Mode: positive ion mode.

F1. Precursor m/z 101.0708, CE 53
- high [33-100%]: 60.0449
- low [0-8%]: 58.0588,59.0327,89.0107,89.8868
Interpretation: Formula candidates: C4H9N2O+ 0.16. The spectrum may be mixed. Retention time: 18 s.

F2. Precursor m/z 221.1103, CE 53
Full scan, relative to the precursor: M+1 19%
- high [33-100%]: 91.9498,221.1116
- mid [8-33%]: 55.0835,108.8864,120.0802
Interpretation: Ion formula C12H17N2S+; adduct and structure open. A better scan would help confirm this. Retention time: 18 s.

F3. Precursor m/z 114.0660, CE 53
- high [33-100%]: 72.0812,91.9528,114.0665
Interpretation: Best ion formula, uncertain: C4H8N3O+. A better scan would help confirm this. The spectrum may be mixed. Retention time: 18 s.

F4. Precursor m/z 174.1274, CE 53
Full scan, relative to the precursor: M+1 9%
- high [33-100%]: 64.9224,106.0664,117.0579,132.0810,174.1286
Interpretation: Ion C12H16N+, likely [M+H]+ of C12H15N; structure open. Confidence 0.79. Retention time: 18 s.
Annotated peaks: 174.1286 = C12H16N+ (precursor) | 132.0810 = C9H10N+ | 117.0579 = C8H7N+• | 106.0664 = C7H8N+
Ranked candidates for C12H15N [M+H]+: 0.09 N,N-bis(prop-2-enyl)aniline, C=CCN(CC=C)c1ccccc1 | 0.05 2-[(E)-prop-1-enyl]-1,2,3,4-tetrahydroquinoline, CC=CC1CCc2ccccc2N1 | 0.05 2,3,3a,4,5,9b-hexahydro-1H-cyclopenta[c]quinoline, c1ccc2c(c1)NCC1CCCC21 | 0.04 spiro[1,3-dihydroindole-2,1'-cyclopentane], c1ccc2c(c1)CC1(CCCC1)N2 | 0.77 other

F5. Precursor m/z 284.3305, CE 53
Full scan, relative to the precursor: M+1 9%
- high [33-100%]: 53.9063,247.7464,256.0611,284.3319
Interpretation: Best ion formula, uncertain: C19H42N+. Some main peaks are unassigned, so the spectrum may be mixed. Retention time: 18 s.

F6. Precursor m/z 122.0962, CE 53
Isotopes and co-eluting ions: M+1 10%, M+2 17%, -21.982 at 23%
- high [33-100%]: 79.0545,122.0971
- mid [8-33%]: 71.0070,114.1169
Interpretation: Ion formula C8H12N+; adduct and structure open. Retention time: 17 s.

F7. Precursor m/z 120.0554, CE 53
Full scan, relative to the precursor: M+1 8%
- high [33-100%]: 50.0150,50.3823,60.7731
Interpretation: Ion formula C6H6N3+; adduct and structure open. A better scan would help confirm this. Some main peaks are unassigned, so the spectrum may be mixed. Retention time: 15 s.

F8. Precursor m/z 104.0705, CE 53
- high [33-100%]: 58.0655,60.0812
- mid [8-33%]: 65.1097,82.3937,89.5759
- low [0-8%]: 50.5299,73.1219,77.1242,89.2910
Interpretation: Ion C4H10NO2+, likely [M+H]+ of C4H9NO2; structure open. Likely class: Carboxylic acids and derivatives. Confidence 0.86. The spectrum may be mixed. Retention time: 18 s.
Annotated peaks: 60.0812 = C3H10N+ | 58.0655 = C3H8N+
Ranked candidates: 0.13 2-aminobutyric acid, CCC(N)C(=O)O as [M+H]+ | 0.07 N-Ethylglycine, CCNCC(=O)O as [M+H]+ | 0.05 carboxy(trimethyl)azanium, C[N+](C)(C)C(=O)O as [M]+ | 0.04 Dimethylglycine, CN(C)CC(=O)O as [M+H]+ | 0.03 N-Methyl-alanine, CNC(C)C(=O)O as [M+H]+ | 0.68 other

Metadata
Species: Rattus norvegicus
Acquired on: Thermo Q Exactive Orbitrap
Sample metadata: time: 3 weeks treatment; health: chronic social isolation (depression model); treatment: vehicle (saline); material: serum; chromatography: HILIC; SeQuant ZIC-HILIC (150 x 2.1mm,5um)
Study: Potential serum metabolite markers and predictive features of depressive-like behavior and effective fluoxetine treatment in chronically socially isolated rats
